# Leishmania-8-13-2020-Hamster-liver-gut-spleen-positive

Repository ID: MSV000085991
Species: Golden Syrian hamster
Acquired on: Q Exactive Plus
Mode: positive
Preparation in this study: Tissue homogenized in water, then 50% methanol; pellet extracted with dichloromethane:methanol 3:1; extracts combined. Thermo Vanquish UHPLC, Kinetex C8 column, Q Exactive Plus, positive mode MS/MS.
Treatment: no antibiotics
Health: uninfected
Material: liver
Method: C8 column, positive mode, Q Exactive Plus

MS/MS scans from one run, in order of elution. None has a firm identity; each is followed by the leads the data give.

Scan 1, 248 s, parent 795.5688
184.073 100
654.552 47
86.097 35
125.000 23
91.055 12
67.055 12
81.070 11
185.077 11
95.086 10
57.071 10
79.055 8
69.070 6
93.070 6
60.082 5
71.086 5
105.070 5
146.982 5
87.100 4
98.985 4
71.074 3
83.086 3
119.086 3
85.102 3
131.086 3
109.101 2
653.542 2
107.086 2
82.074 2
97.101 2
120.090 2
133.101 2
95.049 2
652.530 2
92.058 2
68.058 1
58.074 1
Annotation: Losses from the precursor: C2H8NO4P to 654.552. Low-mass fragments fit 105.070 C8H9+, 95.086 C7H11+, 93.070 C7H9+, 91.055 C7H7+, 86.097 C5H12N+, 81.070 C6H9+, 79.055 C6H7+, 71.086 C5H11+, 69.070 C5H9+, 67.055 C5H7+, 60.082 C3H10N+, 57.071 C4H9+.

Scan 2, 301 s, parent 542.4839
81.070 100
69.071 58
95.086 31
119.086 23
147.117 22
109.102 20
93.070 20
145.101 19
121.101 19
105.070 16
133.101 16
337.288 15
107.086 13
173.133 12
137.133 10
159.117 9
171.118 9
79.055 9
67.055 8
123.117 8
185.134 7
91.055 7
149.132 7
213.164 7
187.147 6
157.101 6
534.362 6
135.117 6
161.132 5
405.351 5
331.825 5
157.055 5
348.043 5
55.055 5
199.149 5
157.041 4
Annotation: Low-mass fragments fit 173.133 C13H17+, 171.118 C13H15+, 161.132 C12H17+, 159.117 C12H15+, 157.101 C12H13+, 149.132 C11H17+, 147.117 C11H15+, 145.101 C11H13+, 137.133 C10H17+, 135.117 C10H15+, 133.101 C10H13+, 123.117 C9H15+, 121.101 C9H13+, 119.086 C9H11+, 109.102 C8H13+, 107.086 C8H11+, 105.070 C8H9+, 95.086 C7H11+, 93.070 C7H9+, 91.055 C7H7+, 81.070 C6H9+, 79.055 C6H7+, 69.071 C5H9+, 67.055 C5H7+.

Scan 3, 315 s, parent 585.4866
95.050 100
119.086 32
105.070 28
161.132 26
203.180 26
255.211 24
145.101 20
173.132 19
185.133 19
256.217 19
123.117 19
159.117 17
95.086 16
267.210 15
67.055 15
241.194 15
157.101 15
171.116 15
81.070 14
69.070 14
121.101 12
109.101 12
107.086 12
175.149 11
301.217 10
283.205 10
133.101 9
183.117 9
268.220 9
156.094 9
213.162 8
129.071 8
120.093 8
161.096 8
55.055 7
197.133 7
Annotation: Ion formula probably C38H65O4+.
Peak formulas, by exact mass: 55.055 = C4H7+ | 67.055 = C5H7+ | 69.070 = C5H9+ | 81.070 = C6H9+ | 95.050 = C6H7O+ | 95.086 = C7H11+ | 105.070 = C8H9+ | 107.086 = C8H11+ | 109.101 = C8H13+ | 119.086 = C9H11+ | 121.101 = C9H13+ | 123.117 = C9H15+ | 129.071 = C10H9+ | 133.101 = C10H13+ | 145.101 = C11H13+ | 157.101 = C12H13+ | 159.117 = C12H15+ | 161.132 = C12H17+ | 171.116 = C13H15+ | 173.132 = C13H17+ | 175.149 = C13H19+ | 183.117 = C14H15+ | 185.133 = C14H17+ | 197.133 = C15H17+ | 203.180 = C15H23+ | 255.211 = C19H27+ | 283.205 = C20H27O+ | 301.217 = C20H29O2+

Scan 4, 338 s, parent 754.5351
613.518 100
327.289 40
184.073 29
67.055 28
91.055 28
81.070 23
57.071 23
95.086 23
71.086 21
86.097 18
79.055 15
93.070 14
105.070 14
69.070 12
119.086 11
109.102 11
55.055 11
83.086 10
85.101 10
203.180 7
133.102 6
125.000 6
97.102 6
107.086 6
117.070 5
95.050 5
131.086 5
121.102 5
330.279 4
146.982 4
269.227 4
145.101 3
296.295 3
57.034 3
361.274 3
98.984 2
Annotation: Ion formula C42H77NO8P+; adduct and structure open. Likely class: Glycerophospholipids.
Peak formulas, by exact mass: 55.055 = C4H7+ | 57.071 = C4H9+ | 67.055 = C5H7+ | 69.070 = C5H9+ | 71.086 = C5H11+ | 79.055 = C6H7+ | 81.070 = C6H9+ | 83.086 = C6H11+ | 85.101 = C6H13+ | 86.097 = C5H12N+ | 91.055 = C7H7+ | 93.070 = C7H9+ | 95.050 = C6H7O+ | 95.086 = C7H11+ | 97.102 = C7H13+ | 105.070 = C8H9+ | 107.086 = C8H11+ | 109.102 = C8H13+ | 117.070 = C9H9+ | 119.086 = C9H11+ | 121.102 = C9H13+ | 125.000 = C2H6O4P+ | 131.086 = C10H11+ | 133.102 = C10H13+ | 184.073 = C5H15NO4P+ | 203.180 = C15H23+ | 327.289 = C20H39O3+

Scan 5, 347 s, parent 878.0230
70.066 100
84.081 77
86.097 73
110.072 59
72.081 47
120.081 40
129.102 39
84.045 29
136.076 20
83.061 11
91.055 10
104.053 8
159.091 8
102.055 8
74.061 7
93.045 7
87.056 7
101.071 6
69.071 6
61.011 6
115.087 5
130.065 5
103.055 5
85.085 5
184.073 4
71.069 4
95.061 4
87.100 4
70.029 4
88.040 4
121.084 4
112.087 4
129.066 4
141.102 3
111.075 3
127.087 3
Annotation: Low-mass fragments fit 159.091 C10H11N2+, 130.065 C9H8N+, 120.081 C8H10N+, 115.087 C5H11N2O+, 110.072 C5H8N3+, 102.055 C4H8NO2+, 101.071 C4H9N2O+, 93.045 C5H5N2+, 91.055 C7H7+, 87.056 C3H7N2O+, 86.097 C5H12N+, 84.081 C5H10N+, 84.045 C4H6NO+, 83.061 C4H7N2+, 74.061 C3H8NO+, 72.081 C4H10N+, 70.066 C4H8N+, 69.071 C5H9+.

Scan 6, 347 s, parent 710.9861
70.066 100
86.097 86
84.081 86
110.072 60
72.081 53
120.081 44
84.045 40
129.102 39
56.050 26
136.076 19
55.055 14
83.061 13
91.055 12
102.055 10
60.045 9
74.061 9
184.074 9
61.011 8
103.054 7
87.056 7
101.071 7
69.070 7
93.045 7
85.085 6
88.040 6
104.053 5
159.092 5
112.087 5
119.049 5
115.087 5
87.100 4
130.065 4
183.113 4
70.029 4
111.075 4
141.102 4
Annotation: Low-mass fragments fit 159.092 C10H11N2+, 136.076 C8H10NO+, 120.081 C8H10N+, 112.087 C5H10N3+, 110.072 C5H8N3+, 103.054 C8H7+, 102.055 C4H8NO2+, 101.071 C4H9N2O+, 93.045 C5H5N2+, 91.055 C7H7+, 88.040 C3H6NO2+, 87.056 C3H7N2O+, 86.097 C5H12N+, 84.081 C5H10N+, 84.045 C4H6NO+, 83.061 C4H7N2+, 74.061 C3H8NO+, 72.081 C4H10N+, 70.066 C4H8N+, 69.070 C5H9+, 60.045 C2H6NO+, 56.050 C3H6N+, 55.055 C4H7+.

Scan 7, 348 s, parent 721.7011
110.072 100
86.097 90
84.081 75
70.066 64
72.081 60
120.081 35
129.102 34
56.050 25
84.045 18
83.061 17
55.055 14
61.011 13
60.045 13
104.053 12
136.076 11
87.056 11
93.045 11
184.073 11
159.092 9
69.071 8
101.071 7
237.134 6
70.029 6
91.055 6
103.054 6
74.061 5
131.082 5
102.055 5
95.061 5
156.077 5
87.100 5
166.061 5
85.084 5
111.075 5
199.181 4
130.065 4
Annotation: Low-mass fragments fit 159.092 C10H11N2+, 156.077 C6H10N3O2+, 136.076 C8H10NO+, 131.082 C5H11N2O2+, 120.081 C8H10N+, 110.072 C5H8N3+, 103.054 C8H7+, 102.055 C4H8NO2+, 101.071 C4H9N2O+, 95.061 C5H7N2+, 93.045 C5H5N2+, 91.055 C7H7+, 87.056 C3H7N2O+, 86.097 C5H12N+, 84.081 C5H10N+, 84.045 C4H6NO+, 83.061 C4H7N2+, 74.061 C3H8NO+, 72.081 C4H10N+, 70.066 C4H8N+, 70.029 C3H4NO+, 69.071 C5H9+, 60.045 C2H6NO+, 56.050 C3H6N+, 55.055 C4H7+.

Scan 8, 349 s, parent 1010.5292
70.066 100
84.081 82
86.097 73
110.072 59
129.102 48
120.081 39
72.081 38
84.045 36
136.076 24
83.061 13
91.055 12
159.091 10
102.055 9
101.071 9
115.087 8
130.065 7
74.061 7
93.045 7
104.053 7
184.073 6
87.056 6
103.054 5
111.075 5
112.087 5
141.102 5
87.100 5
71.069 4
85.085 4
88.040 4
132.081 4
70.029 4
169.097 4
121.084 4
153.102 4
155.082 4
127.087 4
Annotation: Low-mass fragments fit 159.091 C10H11N2+, 130.065 C9H8N+, 120.081 C8H10N+, 115.087 C5H11N2O+, 110.072 C5H8N3+, 102.055 C4H8NO2+, 101.071 C4H9N2O+, 93.045 C5H5N2+, 91.055 C7H7+, 87.056 C3H7N2O+, 86.097 C5H12N+, 84.081 C5H10N+, 84.045 C4H6NO+, 83.061 C4H7N2+, 74.061 C3H8NO+, 72.081 C4H10N+, 70.066 C4H8N+.

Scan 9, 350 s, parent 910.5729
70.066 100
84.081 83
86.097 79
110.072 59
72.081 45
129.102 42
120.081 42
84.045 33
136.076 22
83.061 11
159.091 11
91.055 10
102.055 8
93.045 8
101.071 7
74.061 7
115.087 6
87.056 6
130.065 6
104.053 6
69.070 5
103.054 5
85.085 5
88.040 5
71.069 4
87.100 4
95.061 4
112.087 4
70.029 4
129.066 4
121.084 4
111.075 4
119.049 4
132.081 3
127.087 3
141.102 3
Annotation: Low-mass fragments fit 130.065 C9H8N+, 120.081 C8H10N+, 115.087 C5H11N2O+, 110.072 C5H8N3+, 102.055 C4H8NO2+, 101.071 C4H9N2O+, 93.045 C5H5N2+, 91.055 C7H7+, 87.056 C3H7N2O+, 86.097 C5H12N+, 84.081 C5H10N+, 84.045 C4H6NO+, 83.061 C4H7N2+, 74.061 C3H8NO+, 72.081 C4H10N+, 70.066 C4H8N+, 69.070 C5H9+.

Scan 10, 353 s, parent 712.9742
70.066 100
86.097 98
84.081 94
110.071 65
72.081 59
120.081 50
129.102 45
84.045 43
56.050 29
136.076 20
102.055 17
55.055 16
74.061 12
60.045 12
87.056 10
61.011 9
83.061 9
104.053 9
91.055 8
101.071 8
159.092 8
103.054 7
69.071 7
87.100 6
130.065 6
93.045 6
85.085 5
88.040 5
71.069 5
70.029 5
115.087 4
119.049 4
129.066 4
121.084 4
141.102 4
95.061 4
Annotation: Low-mass fragments fit 159.092 C10H11N2+, 130.065 C9H8N+, 120.081 C8H10N+, 110.071 C5H8N3+, 103.054 C8H7+, 102.055 C4H8NO2+, 101.071 C4H9N2O+, 93.045 C5H5N2+, 91.055 C7H7+, 88.040 C3H6NO2+, 87.056 C3H7N2O+, 86.097 C5H12N+, 84.081 C5H10N+, 84.045 C4H6NO+, 83.061 C4H7N2+, 74.061 C3H8NO+, 72.081 C4H10N+, 70.066 C4H8N+, 69.071 C5H9+, 60.045 C2H6NO+, 56.050 C3H6N+, 55.055 C4H7+.

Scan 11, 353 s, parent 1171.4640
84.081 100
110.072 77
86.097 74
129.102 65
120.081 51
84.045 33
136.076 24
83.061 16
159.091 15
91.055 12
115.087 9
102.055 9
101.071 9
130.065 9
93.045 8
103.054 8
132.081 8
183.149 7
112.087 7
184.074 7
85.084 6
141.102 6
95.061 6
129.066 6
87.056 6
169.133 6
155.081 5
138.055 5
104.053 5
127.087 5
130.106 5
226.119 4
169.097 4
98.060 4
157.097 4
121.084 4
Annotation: Low-mass fragments fit 159.091 C10H11N2+, 132.081 C9H10N+, 130.065 C9H8N+, 129.066 C5H9N2O2+, 120.081 C8H10N+, 115.087 C5H11N2O+, 112.087 C5H10N3+, 110.072 C5H8N3+, 103.054 C8H7+, 102.055 C4H8NO2+, 101.071 C4H9N2O+, 95.061 C5H7N2+, 93.045 C5H5N2+, 91.055 C7H7+, 87.056 C3H7N2O+, 86.097 C5H12N+, 84.081 C5H10N+, 84.045 C4H6NO+, 83.061 C4H7N2+.

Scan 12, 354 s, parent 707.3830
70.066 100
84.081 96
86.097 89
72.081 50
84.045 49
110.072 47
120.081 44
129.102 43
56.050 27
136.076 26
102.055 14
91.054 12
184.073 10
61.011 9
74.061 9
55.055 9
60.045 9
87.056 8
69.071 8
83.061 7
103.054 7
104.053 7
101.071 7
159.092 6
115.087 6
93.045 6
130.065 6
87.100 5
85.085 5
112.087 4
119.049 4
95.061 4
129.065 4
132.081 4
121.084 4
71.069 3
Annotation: Low-mass fragments fit 159.092 C10H11N2+, 130.065 C9H8N+, 120.081 C8H10N+, 115.087 C5H11N2O+, 110.072 C5H8N3+, 103.054 C8H7+, 102.055 C4H8NO2+, 101.071 C4H9N2O+, 93.045 C5H5N2+, 91.054 C7H7+, 87.056 C3H7N2O+, 86.097 C5H12N+, 84.081 C5H10N+, 84.045 C4H6NO+, 83.061 C4H7N2+, 74.061 C3H8NO+, 72.081 C4H10N+, 70.066 C4H8N+, 69.071 C5H9+, 60.045 C2H6NO+, 56.050 C3H6N+, 55.055 C4H7+.

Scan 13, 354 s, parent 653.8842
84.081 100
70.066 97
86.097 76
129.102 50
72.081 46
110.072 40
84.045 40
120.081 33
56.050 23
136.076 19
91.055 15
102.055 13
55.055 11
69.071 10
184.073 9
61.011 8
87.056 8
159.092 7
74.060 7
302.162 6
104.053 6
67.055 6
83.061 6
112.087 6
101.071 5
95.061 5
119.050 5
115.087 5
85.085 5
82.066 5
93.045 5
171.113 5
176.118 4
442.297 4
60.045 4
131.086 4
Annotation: Low-mass fragments fit 159.092 C10H11N2+, 136.076 C8H10NO+, 120.081 C8H10N+, 110.072 C5H8N3+, 102.055 C4H8NO2+, 101.071 C4H9N2O+, 95.061 C5H7N2+, 91.055 C7H7+, 87.056 C3H7N2O+, 86.097 C5H12N+, 84.081 C5H10N+, 84.045 C4H6NO+, 83.061 C4H7N2+, 74.060 C3H8NO+, 72.081 C4H10N+, 70.066 C4H8N+, 69.071 C5H9+, 67.055 C5H7+, 56.050 C3H6N+, 55.055 C4H7+.

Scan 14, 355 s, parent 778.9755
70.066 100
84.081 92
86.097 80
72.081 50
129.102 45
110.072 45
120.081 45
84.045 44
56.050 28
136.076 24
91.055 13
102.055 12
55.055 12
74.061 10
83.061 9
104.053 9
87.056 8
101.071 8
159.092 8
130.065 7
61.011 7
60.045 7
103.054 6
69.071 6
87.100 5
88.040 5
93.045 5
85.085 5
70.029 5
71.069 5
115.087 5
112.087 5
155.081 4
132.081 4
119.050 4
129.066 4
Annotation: Low-mass fragments fit 159.092 C10H11N2+, 130.065 C9H8N+, 120.081 C8H10N+, 110.072 C5H8N3+, 103.054 C8H7+, 102.055 C4H8NO2+, 101.071 C4H9N2O+, 93.045 C5H5N2+, 91.055 C7H7+, 88.040 C3H6NO2+, 87.056 C3H7N2O+, 86.097 C5H12N+, 84.081 C5H10N+, 84.045 C4H6NO+, 83.061 C4H7N2+, 74.061 C3H8NO+, 72.081 C4H10N+, 70.066 C4H8N+, 70.029 C3H4NO+, 69.071 C5H9+, 60.045 C2H6NO+, 56.050 C3H6N+, 55.055 C4H7+.

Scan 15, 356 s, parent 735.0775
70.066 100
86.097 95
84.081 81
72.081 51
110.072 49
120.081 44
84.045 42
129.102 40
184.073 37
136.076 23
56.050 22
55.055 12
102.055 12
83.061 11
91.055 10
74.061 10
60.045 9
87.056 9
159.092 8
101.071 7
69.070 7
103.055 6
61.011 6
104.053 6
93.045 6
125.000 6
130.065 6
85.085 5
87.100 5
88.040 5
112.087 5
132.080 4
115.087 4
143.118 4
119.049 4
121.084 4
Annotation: Low-mass fragments fit 159.092 C10H11N2+, 130.065 C9H8N+, 120.081 C8H10N+, 110.072 C5H8N3+, 103.055 C8H7+, 102.055 C4H8NO2+, 101.071 C4H9N2O+, 93.045 C5H5N2+, 91.055 C7H7+, 87.056 C3H7N2O+, 86.097 C5H12N+, 84.081 C5H10N+, 84.045 C4H6NO+, 83.061 C4H7N2+, 74.061 C3H8NO+, 72.081 C4H10N+, 70.066 C4H8N+, 69.070 C5H9+, 60.045 C2H6NO+, 56.050 C3H6N+, 55.055 C4H7+.

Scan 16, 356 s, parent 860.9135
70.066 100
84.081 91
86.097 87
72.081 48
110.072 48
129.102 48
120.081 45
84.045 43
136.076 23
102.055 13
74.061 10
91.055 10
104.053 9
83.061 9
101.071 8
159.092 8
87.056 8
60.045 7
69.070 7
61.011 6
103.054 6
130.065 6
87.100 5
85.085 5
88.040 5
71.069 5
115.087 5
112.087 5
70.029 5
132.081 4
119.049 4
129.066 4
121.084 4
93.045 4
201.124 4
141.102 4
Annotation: Low-mass fragments fit 159.092 C10H11N2+, 130.065 C9H8N+, 120.081 C8H10N+, 110.072 C5H8N3+, 103.054 C8H7+, 102.055 C4H8NO2+, 101.071 C4H9N2O+, 91.055 C7H7+, 88.040 C3H6NO2+, 87.056 C3H7N2O+, 86.097 C5H12N+, 84.081 C5H10N+, 84.045 C4H6NO+, 83.061 C4H7N2+, 74.061 C3H8NO+, 72.081 C4H10N+, 70.066 C4H8N+, 69.070 C5H9+, 60.045 C2H6NO+.
